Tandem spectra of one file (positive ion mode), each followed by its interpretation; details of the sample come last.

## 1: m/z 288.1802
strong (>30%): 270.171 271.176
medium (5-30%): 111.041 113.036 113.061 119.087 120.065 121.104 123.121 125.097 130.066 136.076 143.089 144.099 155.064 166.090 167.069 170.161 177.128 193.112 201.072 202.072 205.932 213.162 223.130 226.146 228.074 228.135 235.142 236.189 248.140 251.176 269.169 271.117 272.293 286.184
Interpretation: Best ion formula, uncertain: C14H26NO5+. RT = 3.0 min.
Annotated peaks: 113.061 = C6H9O2+; 119.087 = C9H11+; 120.065 = C4H10NO3+; 125.097 = C8H13O+; 130.066 = C9H8N+; 136.076 = C8H10NO+; 177.128 = C12H17O+; 202.072 = C8H12NO5+ (C6H14 lost); 226.146 = C12H20NO3+ (C2H6O2 lost); 270.171 = C14H24NO4+ (H2O lost)

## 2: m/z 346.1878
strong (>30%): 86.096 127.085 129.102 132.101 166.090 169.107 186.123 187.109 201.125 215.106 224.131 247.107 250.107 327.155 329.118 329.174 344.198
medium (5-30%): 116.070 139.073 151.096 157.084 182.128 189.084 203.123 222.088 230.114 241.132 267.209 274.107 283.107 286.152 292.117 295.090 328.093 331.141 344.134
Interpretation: Fragments with one fitting formula: 116.070 C5H10NO2+, 86.096 C5H12N+. Commonly read as 86.096 (leucine or isoleucine immonium), though other structures fit. RT = 2.3 min

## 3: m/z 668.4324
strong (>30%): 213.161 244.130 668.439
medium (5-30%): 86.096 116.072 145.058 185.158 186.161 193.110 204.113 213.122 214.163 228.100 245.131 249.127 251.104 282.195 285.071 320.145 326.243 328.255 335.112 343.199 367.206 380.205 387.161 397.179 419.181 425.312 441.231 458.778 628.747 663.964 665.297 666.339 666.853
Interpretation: Fragments with one fitting formula: 116.072 C5H10NO2+, 86.096 C5H12N+. RT = 2.9 min

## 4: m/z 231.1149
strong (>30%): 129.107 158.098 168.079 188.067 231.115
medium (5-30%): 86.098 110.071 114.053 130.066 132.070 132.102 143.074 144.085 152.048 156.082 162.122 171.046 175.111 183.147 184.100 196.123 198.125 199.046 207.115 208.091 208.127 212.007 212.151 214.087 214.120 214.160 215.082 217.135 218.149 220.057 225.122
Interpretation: Composition C13H15N2O2+; not identified further. A better scan would help confirm this. Much of the strong signal is not assigned to this ion. RT = 2.1 min

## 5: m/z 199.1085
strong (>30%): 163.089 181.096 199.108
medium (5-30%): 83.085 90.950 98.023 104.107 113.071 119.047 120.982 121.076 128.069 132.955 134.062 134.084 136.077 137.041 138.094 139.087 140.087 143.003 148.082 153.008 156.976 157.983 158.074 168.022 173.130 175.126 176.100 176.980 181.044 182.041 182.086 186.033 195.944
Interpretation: Best ion formula, uncertain: C9H15N2O3+. RT = 1.6 min

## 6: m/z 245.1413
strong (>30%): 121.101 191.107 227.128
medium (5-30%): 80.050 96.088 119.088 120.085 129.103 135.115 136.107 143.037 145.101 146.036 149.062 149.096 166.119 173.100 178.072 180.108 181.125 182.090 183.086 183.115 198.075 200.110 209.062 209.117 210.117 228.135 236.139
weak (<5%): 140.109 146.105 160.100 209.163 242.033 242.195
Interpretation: Losses from the precursor: CH2O2 + H2O to 181.125. Fragments with one fitting formula: 129.103 C6H13N2O+, 121.101 C9H13+, 80.050 C5H6N+. RT = 2.6 min

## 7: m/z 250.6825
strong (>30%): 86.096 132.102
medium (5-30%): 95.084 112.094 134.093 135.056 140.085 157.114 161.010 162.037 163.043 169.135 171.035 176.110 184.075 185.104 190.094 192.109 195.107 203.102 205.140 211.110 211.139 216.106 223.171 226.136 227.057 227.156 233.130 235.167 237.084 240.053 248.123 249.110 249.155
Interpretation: No confident match or formula. RT = 2.5 min

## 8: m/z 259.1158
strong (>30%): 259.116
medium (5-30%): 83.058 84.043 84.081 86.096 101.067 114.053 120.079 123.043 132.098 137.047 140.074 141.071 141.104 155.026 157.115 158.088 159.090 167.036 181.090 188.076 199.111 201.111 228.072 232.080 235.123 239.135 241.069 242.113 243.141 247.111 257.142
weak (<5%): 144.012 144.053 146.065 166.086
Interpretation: Fragments with one fitting formula: 141.071 C11H9+, 86.096 C5H12N+, 84.081 C5H10N+. Commonly read as 86.096 (leucine or isoleucine immonium), 84.081 (lysine or pipecolate immonium), though other structures fit. RT = 1.9 min

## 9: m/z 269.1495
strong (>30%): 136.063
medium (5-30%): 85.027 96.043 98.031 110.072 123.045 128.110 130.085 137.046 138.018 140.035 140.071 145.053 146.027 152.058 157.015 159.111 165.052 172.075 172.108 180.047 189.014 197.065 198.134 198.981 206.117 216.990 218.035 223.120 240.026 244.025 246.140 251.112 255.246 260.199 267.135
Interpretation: Fragments with one fitting formula: 140.035 C6H6NO3+, 123.045 C7H7O2+. Ranked ion formulas (unconfirmed): C13H21N2O4+ (44% of fragment height). RT = 0.8 min

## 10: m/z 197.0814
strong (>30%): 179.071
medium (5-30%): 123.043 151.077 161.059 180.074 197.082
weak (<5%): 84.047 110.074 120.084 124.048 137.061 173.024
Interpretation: Ion C10H13O4+, likely [M+H]+ of C10H12O4; structure open. A better scan would help confirm this. RT = 2.2 min.
Annotated peaks: 137.061 = C8H9O2+ (C2H4O2 lost); 151.077 = C9H11O2+ (CH2O2 lost); 161.059 = C10H9O2+ (2 H2O lost); 179.071 = C10H11O3+ (H2O lost); 197.082 = C10H13O4+ (precursor)

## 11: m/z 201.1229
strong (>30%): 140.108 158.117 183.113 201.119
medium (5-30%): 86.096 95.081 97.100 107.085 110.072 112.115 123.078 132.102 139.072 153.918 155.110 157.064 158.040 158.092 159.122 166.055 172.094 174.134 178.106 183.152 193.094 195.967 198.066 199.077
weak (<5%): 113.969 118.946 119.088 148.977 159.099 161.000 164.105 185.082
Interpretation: Ion C9H17N2O3+, likely [M+H]+ of C9H16N2O3; structure open. RT = 2.1 min.
Annotated peaks: 86.096 = C5H12N+; 107.085 = C8H11+ (CH6N2O3 lost); 123.078 = C3H11N2O3+ (C6H6 lost); 132.102 = C6H14NO2+ (C3H3NO lost); 140.108 = C8H14NO+ (CH3NO2 lost); 158.117 = C8H16NO2+ (HNCO lost); 183.113 = C9H15N2O2+ (H2O lost)

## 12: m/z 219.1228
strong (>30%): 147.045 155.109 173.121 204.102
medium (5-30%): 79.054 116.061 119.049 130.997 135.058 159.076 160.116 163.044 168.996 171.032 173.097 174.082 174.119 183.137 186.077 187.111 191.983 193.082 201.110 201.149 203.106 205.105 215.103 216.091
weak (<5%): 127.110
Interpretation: Composition C10H19O5+; not identified further. A better scan would help confirm this. Much of the strong signal is not assigned to this ion. RT = 2.9 min

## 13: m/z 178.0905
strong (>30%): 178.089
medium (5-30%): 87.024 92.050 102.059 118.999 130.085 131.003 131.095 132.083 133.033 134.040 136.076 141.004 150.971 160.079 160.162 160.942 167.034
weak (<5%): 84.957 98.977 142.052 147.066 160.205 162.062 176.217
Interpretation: Composition C7H16NO2S+; not identified further. A better scan would help confirm this. RT = 0.6 min

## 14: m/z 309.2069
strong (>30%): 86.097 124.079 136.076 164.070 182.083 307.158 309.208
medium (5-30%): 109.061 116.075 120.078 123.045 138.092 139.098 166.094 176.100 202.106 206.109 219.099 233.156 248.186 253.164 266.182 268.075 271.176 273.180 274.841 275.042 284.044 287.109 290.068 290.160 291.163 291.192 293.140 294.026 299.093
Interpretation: Fragments with one fitting formula: 123.045 C7H7O2+, 86.097 C5H12N+. Commonly read as 86.097 (leucine or isoleucine immonium), though other structures fit. RT = 3.0 min

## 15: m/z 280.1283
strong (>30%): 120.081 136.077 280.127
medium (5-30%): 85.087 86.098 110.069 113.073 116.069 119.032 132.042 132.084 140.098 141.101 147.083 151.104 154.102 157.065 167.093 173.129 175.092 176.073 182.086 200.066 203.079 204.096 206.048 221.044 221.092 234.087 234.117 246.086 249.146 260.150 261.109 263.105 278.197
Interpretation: Losses from the precursor: C2H6O to 234.087. Ranked ion formulas (unconfirmed): C13H18N3O4+ (48% of fragment height). The first would be C13H17N3O4 as [M+H]+. If C13H18N3O4+: peaks explained: 263.105 C13H15N2O4+, 246.086 C12H12N3O3+, 234.087 C11H12N3O3+, 221.092 C11H13N2O3+, 200.066 C7H10N3O4+, 157.065 C11H9O+, 136.077 C8H10NO+, 120.081 C8H10N+. RT = 1.7 min

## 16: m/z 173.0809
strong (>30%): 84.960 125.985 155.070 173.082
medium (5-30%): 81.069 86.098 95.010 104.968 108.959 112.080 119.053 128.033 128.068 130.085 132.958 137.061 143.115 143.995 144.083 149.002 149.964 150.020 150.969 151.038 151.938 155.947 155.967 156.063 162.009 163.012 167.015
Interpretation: Losses from the precursor: H2O to 155.070, 2 H2O to 137.061. RT = 0.8 min

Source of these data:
Sample origin: Mus musculus
Mass spectrometer: maXis
Preparation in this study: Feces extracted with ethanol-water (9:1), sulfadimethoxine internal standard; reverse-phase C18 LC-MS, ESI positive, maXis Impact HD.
Health: FVB, CD8ko
Extract: ethanol-water (9:1)
Antibiotics: none
Genotype: Cd8a knockout
Method: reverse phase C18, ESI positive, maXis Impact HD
Strain: FVB
Material: feces
Treatment: normal chow diet
Time: 2-4 months
Dataset: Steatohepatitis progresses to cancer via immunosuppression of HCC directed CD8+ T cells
